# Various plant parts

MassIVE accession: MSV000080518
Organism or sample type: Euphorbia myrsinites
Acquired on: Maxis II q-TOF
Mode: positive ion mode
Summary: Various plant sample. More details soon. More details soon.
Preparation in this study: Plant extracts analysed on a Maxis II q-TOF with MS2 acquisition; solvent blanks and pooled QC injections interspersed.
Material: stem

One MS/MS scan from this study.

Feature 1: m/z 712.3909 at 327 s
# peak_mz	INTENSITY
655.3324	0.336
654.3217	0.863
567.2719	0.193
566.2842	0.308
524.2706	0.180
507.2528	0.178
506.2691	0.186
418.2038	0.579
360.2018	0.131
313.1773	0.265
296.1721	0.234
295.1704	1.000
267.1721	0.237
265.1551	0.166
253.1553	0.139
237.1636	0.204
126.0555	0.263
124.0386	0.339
Best ion formula, uncertain: C36H58NO13+.
Fragment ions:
- 124.0386 = C6H6NO2+
- 126.0555 = C6H8NO2+
- 237.1636 = C18H21+
- 253.1553 = C18H21O+
- 265.1551 = C19H21O+
- 267.1721 = C19H23O+
- 295.1704 = C20H23O2+
- 313.1773 = C20H25O3+
- 360.2018 = C17H30NO7+
- 418.2038 = C19H32NO9+
- 506.2691 = C27H40NO8+
- 507.2528 = C27H39O9+
- 524.2706 = C23H42NO12+
- 566.2842 = C25H44NO13+
- 655.3324 = C33H51O13+ (C3H7N lost)
